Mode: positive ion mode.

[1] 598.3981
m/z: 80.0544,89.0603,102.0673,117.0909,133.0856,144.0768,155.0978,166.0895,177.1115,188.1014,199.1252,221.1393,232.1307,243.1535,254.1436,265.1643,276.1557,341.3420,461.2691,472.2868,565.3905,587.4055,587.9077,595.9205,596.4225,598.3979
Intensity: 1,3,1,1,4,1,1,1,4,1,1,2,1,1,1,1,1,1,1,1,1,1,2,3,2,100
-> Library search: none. No formula scored well. Small ions: 133.0856 C6H13O3+, 117.0909 C6H13O2+, 89.0603 C4H9O2+. Observed at 8.0 min.

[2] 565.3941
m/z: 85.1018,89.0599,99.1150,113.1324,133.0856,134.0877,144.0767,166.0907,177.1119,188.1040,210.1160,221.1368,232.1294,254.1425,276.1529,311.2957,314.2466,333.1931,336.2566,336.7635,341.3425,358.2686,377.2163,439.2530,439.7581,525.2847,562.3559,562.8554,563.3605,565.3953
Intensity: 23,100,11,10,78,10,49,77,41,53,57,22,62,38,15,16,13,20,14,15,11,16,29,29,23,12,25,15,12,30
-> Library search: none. No formula scored well. Small ions: 133.0856 C6H13O3+, 113.1324 C8H17+, 89.0599 C4H9O2+, 85.1018 C6H13+. Observed at 8.0 min.

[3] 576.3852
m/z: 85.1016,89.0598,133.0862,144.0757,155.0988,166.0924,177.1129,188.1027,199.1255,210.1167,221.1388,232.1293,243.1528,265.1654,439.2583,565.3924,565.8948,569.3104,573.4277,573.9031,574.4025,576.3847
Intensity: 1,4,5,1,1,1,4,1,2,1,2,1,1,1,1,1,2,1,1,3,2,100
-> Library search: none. No formula scored well. Small ions: 133.0862 C6H13O3+, 89.0598 C4H9O2+, 85.1016 C6H13+. Observed at 8.0 min.

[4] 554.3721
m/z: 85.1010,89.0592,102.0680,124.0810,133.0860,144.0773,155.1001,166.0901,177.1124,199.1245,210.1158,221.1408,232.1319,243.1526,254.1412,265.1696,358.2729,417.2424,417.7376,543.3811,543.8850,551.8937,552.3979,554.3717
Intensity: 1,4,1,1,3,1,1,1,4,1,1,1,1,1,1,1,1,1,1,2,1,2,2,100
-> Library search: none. No formula scored well. Small ions: 133.0860 C6H13O3+, 89.0592 C4H9O2+, 85.1010 C6H13+. Observed at 8.1 min.

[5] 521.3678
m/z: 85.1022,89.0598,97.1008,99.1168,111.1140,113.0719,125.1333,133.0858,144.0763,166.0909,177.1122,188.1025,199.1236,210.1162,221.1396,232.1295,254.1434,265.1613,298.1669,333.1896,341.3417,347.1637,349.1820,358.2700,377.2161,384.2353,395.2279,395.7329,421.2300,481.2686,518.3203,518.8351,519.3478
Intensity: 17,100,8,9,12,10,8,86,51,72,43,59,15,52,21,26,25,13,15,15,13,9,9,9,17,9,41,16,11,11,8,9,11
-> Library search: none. No formula scored well. Small ions: 144.0763 C5H10N3O2+, 133.0858 C6H13O3+, 99.1168 C7H15+, 97.1008 C7H13+, 89.0598 C4H9O2+. Observed at 8.1 min.

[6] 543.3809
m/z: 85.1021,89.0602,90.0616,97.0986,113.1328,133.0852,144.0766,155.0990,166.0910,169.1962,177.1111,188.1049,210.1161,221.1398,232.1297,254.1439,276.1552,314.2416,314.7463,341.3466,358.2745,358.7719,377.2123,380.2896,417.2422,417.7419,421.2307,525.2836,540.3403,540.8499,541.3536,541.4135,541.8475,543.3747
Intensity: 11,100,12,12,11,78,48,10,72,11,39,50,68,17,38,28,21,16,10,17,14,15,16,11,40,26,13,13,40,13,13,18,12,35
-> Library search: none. No formula scored well. Small ions: 144.0766 C5H10N3O2+, 113.1328 C8H17+, 89.0602 C4H9O2+. Observed at 8.1 min.

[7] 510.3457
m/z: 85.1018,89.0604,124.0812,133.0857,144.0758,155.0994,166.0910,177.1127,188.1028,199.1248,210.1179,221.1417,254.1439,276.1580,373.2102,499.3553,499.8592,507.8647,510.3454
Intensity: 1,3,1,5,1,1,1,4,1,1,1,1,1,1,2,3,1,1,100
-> Best ion formula, uncertain: C25H54NO5P2+. This scan alone may not settle the call. Observed at 8.1 min.

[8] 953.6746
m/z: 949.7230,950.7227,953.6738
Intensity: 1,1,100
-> Best ion formula, uncertain: C48H98NaO16+. This ion alone may not settle the call. Observed at 8.1 min.

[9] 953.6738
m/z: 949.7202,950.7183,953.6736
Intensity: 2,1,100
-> Best ion formula, uncertain: C48H98NaO16+. This ion alone may not settle the call. Observed at 8.1 min.

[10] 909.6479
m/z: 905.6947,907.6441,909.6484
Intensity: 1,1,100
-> Best ion formula, uncertain: C46H94NaO15+. This ion alone may not settle the call. Observed at 8.1 min.

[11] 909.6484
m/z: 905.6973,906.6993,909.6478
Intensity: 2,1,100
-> Best ion formula, uncertain: C46H94NaO15+. This ion alone may not settle the call. Observed at 8.1 min.

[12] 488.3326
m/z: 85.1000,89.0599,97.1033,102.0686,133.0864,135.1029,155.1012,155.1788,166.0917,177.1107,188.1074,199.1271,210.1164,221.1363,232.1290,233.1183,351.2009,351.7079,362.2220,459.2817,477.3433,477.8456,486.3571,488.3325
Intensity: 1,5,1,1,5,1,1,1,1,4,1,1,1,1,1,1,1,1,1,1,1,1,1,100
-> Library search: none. No formula scored well. Small ions: 155.1788 C11H23+, 133.0864 C6H13O3+, 89.0599 C4H9O2+. Observed at 8.1 min.

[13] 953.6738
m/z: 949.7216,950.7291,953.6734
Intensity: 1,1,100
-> Best ion formula, uncertain: C48H98NaO16+. This ion alone may not settle the call. Observed at 8.1 min.

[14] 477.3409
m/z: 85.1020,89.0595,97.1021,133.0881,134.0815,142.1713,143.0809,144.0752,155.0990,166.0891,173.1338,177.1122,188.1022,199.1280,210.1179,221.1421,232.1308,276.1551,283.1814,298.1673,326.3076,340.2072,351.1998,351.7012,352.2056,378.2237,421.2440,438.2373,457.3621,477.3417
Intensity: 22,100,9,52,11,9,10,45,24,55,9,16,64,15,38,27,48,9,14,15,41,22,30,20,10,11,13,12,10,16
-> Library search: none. No formula scored well. Small ions: 143.0809 C6H11N2O2+, 134.0815 C5H12NO3+, 89.0595 C4H9O2+. Observed at 8.1 min.

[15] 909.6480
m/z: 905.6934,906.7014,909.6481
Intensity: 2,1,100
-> Best ion formula, uncertain: C46H94NaO15+. This ion alone may not settle the call. Observed at 8.1 min.

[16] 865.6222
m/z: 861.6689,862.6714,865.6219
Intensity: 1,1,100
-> Best ion formula, uncertain: C44H90NaO14+. This ion alone may not settle the call. Observed at 8.1 min.
